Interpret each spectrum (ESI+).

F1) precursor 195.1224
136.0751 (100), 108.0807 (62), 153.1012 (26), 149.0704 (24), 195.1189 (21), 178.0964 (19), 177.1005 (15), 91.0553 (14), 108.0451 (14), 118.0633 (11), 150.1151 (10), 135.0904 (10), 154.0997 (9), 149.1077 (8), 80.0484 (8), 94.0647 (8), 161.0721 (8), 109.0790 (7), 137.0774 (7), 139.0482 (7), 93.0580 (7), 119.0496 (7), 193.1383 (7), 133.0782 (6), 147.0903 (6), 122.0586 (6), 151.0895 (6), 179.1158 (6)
Neutral losses: NH3 to 178.0964. Small ions: 108.0807 C7H10N+, 94.0647 C6H8N+, 91.0553 C7H7+. RT = 45 s

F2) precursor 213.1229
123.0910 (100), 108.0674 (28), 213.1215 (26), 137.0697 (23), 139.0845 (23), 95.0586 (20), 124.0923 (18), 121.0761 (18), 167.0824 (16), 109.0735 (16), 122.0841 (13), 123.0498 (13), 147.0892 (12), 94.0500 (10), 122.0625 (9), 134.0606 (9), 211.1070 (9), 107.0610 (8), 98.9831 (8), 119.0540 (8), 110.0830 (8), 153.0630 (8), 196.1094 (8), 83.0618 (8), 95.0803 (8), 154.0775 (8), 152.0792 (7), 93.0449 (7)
C10H17N2O3+; most likely C10H16N2O3 as [M+H]+. No structure assigned. RT = 19 s.
Peaks: 213.1215 C10H17N2O3+ precursor; 167.0824 C8H11N2O2+ (C2H6O lost); 137.0697 C7H9N2O+ (C3H8O2 lost); 134.0606 C8H8NO+ (C2H9NO2 lost); 123.0910 C7H11N2+ (C3H6O3 lost); 122.0841 C7H10N2+•; 121.0761 C7H9N2+ (C3H8O3 lost); 108.0674 C6H8N2+•; 107.0610 C6H7N2+ (C4H10O3 lost); 94.0500 C2H8NO3+ (C8H9N lost); 93.0449 C5H5N2+ (C5H12O3 lost)

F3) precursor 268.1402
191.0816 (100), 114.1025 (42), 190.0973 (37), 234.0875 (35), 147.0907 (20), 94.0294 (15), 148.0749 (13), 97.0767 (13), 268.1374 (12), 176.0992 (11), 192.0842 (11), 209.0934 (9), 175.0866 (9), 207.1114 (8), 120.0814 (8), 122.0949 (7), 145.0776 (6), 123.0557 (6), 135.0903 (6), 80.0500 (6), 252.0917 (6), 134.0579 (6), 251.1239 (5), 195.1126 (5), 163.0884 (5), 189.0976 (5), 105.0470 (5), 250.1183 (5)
C11H18N5O3+; most likely C11H17N5O3 as [M+H]+. No structure assigned. RT = 47 s.
Peaks: 268.1374 C11H18N5O3+ precursor; 209.0934 C10H13N2O3+ (CH5N3 lost); 195.1126 C10H15N2O2+ (CH3N3O lost); 191.0816 C10H11N2O2+ (CH7N3O lost); 190.0973 C10H12N3O+ (CH6N2O2 lost); 189.0976 C6H13N4O3+ (C5H5N lost); 175.0866 C10H11N2O+ (CH7N3O2 lost); 148.0749 C9H10NO+ (C2H8N4O2 lost); 147.0907 C9H11N2+ (C2H7N3O3 lost); 123.0557 C6H7N2O+ (C5H11N3O2 lost); 120.0814 C8H10N+ (C3H8N4O3 lost); 114.1025 C5H12N3+ (C6H6N2O3 lost); 97.0767 C5H9N2+ (C6H9N3O3 lost); 94.0294 C5H4NO+ (C6H14N4O2 lost); 80.0500 C5H6N+ (C6H12N4O3 lost)

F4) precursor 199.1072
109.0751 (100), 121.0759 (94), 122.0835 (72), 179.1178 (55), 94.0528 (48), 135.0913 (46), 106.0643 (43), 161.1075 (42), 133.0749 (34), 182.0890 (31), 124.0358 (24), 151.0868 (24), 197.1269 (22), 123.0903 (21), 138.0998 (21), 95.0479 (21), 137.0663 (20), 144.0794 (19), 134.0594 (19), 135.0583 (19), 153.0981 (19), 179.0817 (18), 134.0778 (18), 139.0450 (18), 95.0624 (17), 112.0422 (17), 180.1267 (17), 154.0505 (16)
C9H15N2O3+; most likely C9H14N2O3 as [M+H]+. No structure assigned. RT = 36 s.
Peaks: 154.0505 C7H8NO3+ (C2H7N lost); 151.0868 C8H11N2O+ (CH4O2 lost); 135.0913 C8H11N2+ (CH2O2 + H2O lost); 134.0594 C8H8NO+ (CH7NO2 lost); 133.0749 C8H9N2+ (CH6O3 lost); 122.0835 C7H10N2+•; 121.0759 C7H9N2+ (C2H6O3 lost); 109.0751 C6H9N2+ (C3H6O3 lost); 106.0643 C7H8N+ (C2H7NO3 lost); 95.0479 C6H7O+ (C3H8N2O2 lost); 94.0528 C5H6N2+•

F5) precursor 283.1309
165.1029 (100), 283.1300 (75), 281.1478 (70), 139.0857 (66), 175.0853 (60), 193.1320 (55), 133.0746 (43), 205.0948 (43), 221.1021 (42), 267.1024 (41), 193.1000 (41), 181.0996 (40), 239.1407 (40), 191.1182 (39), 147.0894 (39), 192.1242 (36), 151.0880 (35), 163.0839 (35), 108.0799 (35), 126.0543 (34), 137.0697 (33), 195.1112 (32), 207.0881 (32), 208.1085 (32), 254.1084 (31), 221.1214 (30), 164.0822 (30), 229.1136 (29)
Neutral losses: CO2 to 239.1407, C5H8O4 to 151.0880. RT = 49 s

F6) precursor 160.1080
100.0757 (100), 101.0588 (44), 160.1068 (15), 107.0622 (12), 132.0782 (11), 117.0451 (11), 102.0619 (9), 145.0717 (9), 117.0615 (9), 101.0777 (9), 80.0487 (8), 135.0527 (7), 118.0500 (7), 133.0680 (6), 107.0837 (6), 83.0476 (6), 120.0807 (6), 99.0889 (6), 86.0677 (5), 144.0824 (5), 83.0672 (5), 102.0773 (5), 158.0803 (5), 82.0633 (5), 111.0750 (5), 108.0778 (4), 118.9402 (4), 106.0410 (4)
Best ion formula, uncertain: C6H14N3O2+. RT = 36 s.
Ranked candidates for C6H13N3O2 [M+H]+: delta-guanidinovaleric acid, N=C(N)NCCCCC(=O)O, p=14%; other, p=86%
Peaks: 160.1068 C6H14N3O2+ precursor; 101.0588 C5H9O2+ (CH5N3 lost); 100.0757 C5H10NO+ (CH4N2O lost); 80.0487 C5H6N+ (CH8N2O2 lost)

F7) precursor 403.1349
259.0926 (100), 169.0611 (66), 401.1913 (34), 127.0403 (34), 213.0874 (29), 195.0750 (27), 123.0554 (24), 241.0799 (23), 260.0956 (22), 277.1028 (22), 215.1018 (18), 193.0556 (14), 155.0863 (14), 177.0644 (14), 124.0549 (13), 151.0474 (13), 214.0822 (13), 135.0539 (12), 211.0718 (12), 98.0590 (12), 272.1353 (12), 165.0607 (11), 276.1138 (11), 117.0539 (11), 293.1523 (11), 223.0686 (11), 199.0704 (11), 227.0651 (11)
Neutral losses: C6H10O5 to 241.0799. Small ions: 155.0863 C12H11+, 117.0539 C5H9O3+. RT = 56 s

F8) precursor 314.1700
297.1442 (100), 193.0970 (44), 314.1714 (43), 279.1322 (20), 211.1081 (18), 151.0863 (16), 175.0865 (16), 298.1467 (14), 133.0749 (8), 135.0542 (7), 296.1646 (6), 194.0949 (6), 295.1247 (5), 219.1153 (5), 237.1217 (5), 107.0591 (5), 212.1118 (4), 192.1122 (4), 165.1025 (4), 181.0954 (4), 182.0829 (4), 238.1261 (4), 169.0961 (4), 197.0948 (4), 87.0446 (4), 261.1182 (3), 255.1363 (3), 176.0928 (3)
C14H24N3O5+; most likely C14H20N2O5 as [M+NH4]+. No structure assigned. RT = 63 s.
Peaks: 314.1714 C14H24N3O5+ precursor; 297.1442 C14H21N2O5+ (NH3 lost); 279.1322 C14H19N2O4+ (H2O + NH3 lost); 237.1217 C12H17N2O3+ (C2H7NO2 lost); 211.1081 C10H15N2O3+ (C4H9NO2 lost); 193.0970 C10H13N2O2+ (C4H11NO3 lost); 192.1122 C10H14N3O+ (C4H10O4 lost); 151.0863 C8H11N2O+ (C6H13NO4 lost); 135.0542 C7H7N2O+ (C7H17NO4 lost); 133.0749 C8H9N2+ (C6H15NO5 lost); 107.0591 C6H7N2+

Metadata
Source: Solanum tuberosum
Mass spectrometer: maXis Impact
Sample metadata: strain: All Blue; treatment: Chips; material: potato tuber; flesh color: Purple; method: C18 reversed-phase, positive polarity, maXis Impact
Data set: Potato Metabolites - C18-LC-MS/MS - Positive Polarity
